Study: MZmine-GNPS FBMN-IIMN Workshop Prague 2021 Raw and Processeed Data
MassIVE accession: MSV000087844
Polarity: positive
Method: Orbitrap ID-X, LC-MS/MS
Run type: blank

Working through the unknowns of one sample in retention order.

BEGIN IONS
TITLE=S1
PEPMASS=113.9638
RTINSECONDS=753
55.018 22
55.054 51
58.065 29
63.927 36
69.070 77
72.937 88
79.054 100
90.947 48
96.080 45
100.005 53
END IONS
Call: Not annotated.

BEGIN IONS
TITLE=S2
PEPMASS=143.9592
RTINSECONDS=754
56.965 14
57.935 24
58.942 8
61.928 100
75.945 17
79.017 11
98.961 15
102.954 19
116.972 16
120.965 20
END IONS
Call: Likely inorganic or metal-containing ion. Confidence 0.80.

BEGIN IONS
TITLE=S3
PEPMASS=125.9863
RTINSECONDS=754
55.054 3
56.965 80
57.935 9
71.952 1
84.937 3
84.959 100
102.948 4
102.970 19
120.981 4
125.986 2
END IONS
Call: Likely calcium adduct ion: CaC3H4NO2+. Confidence 0.65.

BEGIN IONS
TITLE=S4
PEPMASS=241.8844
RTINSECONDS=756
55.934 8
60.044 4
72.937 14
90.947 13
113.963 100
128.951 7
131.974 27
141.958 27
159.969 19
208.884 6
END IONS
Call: Likely inorganic or metal-containing ion. Confidence 0.80.

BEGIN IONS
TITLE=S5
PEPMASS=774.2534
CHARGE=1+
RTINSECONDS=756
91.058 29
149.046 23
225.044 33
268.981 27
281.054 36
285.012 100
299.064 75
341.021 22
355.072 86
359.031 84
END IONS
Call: Not annotated.

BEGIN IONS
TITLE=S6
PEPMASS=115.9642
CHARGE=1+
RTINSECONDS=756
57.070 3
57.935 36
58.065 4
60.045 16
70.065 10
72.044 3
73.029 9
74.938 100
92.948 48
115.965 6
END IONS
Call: Likely nickel adduct ion: NiC2H4NO+. Confidence 0.86.

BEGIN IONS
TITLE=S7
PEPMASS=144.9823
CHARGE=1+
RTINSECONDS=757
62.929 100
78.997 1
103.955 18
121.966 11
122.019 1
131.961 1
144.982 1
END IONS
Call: Likely inorganic or metal-containing ion. Confidence 0.80.

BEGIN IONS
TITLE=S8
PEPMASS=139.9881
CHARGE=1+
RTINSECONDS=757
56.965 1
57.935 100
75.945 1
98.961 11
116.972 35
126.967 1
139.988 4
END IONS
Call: Likely inorganic or metal-containing ion. Confidence 0.80.

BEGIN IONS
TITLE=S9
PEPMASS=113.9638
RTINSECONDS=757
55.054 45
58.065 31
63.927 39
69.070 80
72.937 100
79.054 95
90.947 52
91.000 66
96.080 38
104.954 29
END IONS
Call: No annotation.

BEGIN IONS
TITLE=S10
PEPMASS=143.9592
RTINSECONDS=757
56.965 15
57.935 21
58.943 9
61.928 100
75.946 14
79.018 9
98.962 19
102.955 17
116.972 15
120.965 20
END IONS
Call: Likely inorganic or metal-containing ion. Confidence 0.80.

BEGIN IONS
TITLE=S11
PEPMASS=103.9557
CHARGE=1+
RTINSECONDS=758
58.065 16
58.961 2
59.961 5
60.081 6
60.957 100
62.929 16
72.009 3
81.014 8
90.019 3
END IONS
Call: Likely inorganic or metal-containing ion. Confidence 0.80.

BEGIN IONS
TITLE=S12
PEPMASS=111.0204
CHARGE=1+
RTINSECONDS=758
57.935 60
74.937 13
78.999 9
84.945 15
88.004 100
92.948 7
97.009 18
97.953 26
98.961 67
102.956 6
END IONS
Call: Likely inorganic or metal-containing ion. Confidence 0.80.

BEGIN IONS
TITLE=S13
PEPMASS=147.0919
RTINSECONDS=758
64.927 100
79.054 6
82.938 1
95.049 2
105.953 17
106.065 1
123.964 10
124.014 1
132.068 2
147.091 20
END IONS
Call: Composition C9H11N2+; not identified further. A better scan would help confirm this. Some main peaks are unassigned, so the spectrum may be mixed.

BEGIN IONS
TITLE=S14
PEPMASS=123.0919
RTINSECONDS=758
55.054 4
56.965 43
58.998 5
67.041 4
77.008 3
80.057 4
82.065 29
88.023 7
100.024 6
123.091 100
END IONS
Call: Unassigned.

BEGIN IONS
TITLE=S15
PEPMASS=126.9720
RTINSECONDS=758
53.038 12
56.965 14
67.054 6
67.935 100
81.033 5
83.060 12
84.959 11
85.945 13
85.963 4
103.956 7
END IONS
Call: Likely inorganic or metal-containing ion. Confidence 0.80.

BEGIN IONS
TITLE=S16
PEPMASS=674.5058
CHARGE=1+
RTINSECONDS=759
87.044 11 C4H7O2+
89.059 100 C4H9O2+
133.086 43 C6H13O3+
276.115 5
END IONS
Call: Tentatively CCCCCCCCCCCOCCOCCOCCOCCOCCOCCOCCOCCOCCOCCOCCO or a related isomer (C33H68O12, [M+NH4]+). Confidence 0.51.
Possible structures for C33H68O12 [M+NH4]+ (probability): CCCCCCCCCCCOCCOCCOCCOCCOCCOCCOCCOCCOCCOCCOCCO (0.15); CCCCCCOCCOCCOCCOCCOCCOCCOCCOCCOCCOCCOCCOCCCCC (0.04); CCCCCCCCOCCOCCOCCOCCOCCOCCOCCOCCOCCOCCOCCOC(C)C (0.03); CCCCCCCOCCOCCOCCOCCOCCOCCOCCOCCOCCOCCOCCOCCCC (0.03); CC(C)CCCCCOCCOCCOCCOCCOCCOCCOCCOCCOCCOCCOCCOC(C)C (0.03); other (0.72)

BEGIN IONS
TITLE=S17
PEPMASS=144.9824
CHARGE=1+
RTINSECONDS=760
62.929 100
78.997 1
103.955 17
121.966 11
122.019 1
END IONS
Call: Likely inorganic or metal-containing ion. Confidence 0.80.

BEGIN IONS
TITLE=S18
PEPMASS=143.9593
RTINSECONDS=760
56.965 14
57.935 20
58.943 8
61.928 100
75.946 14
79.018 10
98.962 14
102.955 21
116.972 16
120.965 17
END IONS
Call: Likely inorganic or metal-containing ion. Confidence 0.80.

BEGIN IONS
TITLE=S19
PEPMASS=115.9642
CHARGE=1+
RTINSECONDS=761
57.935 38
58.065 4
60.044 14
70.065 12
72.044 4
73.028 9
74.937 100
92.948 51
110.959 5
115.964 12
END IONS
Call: Likely nickel adduct ion: NiC2H4NO+. Confidence 0.86.

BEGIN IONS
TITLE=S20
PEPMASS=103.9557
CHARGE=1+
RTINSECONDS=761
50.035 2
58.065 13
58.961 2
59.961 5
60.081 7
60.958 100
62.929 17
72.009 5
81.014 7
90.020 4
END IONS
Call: Likely inorganic or metal-containing ion. Confidence 0.80.

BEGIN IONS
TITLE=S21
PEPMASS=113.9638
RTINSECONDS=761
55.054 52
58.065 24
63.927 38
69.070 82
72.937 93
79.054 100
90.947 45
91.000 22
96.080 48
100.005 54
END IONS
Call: Not annotated.

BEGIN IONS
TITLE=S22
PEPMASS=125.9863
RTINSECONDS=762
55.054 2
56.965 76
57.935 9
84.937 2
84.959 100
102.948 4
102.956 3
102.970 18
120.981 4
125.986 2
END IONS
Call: Likely calcium adduct ion: CaC3H4NO2+. Confidence 0.65.

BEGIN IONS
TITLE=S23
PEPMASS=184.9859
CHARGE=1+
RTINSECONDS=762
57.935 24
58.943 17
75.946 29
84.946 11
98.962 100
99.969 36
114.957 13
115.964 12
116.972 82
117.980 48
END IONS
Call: Likely inorganic or metal-containing ion. Confidence 0.80.

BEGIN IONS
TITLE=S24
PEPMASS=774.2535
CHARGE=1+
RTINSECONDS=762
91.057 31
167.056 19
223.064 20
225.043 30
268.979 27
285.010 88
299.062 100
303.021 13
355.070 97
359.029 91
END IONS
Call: Likely siloxane background ion. Confidence 0.95.

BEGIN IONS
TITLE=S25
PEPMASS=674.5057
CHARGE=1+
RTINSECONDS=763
87.044 10 C4H7O2+
89.059 100 C4H9O2+
129.085 4
133.086 48 C6H13O3+
613.075 5
END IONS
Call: Tentatively CCCCCCCCCCCOCCOCCOCCOCCOCCOCCOCCOCCOCCOCCOCCO or a related isomer (C33H68O12, [M+NH4]+). Confidence 0.51.
Possible structures for C33H68O12 [M+NH4]+ (probability): CCCCCCCCCCCOCCOCCOCCOCCOCCOCCOCCOCCOCCOCCOCCO (0.15); CCCCCCOCCOCCOCCOCCOCCOCCOCCOCCOCCOCCOCCOCCCCC (0.04); CCCCCCCOCCOCCOCCOCCOCCOCCOCCOCCOCCOCCOCCOCCCC (0.03); CCCCCCCCOCCOCCOCCOCCOCCOCCOCCOCCOCCOCCOCCOC(C)C (0.03); other (0.75)

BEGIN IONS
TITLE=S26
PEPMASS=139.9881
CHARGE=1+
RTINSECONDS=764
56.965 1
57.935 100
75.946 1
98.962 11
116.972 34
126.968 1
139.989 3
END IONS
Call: Likely inorganic or metal-containing ion. Confidence 0.80.

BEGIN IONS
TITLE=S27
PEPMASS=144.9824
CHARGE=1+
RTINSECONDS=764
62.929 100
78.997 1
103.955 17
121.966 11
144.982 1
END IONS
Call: Likely inorganic or metal-containing ion. Confidence 0.80.

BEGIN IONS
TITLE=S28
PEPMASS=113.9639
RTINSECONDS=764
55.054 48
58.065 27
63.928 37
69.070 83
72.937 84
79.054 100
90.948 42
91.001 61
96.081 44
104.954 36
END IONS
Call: Unknown.

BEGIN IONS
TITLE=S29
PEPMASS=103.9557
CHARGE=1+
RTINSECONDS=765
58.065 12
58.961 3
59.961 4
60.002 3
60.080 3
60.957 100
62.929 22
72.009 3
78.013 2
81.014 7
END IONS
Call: Likely inorganic or metal-containing ion. Confidence 0.80.

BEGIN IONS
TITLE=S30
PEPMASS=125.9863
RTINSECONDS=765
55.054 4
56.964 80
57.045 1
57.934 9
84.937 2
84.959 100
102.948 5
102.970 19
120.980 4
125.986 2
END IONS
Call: Likely calcium adduct ion: CaC3H4NO2+. Confidence 0.65.

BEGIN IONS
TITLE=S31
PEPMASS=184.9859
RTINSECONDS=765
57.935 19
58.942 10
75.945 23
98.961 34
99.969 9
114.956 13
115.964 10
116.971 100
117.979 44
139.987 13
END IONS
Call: Likely inorganic or metal-containing ion. Confidence 0.80.

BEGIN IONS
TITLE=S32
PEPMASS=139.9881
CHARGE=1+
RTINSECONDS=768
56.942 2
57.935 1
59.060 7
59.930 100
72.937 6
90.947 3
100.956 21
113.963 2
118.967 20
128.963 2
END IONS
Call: Likely inorganic or metal-containing ion. Confidence 0.80.

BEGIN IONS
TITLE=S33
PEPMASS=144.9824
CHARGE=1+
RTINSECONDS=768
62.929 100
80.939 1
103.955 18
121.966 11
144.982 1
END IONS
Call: Likely inorganic or metal-containing ion. Confidence 0.80.

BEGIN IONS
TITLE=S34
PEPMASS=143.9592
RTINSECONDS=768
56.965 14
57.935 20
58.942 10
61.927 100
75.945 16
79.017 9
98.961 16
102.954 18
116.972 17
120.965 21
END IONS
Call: Likely inorganic or metal-containing ion. Confidence 0.80.
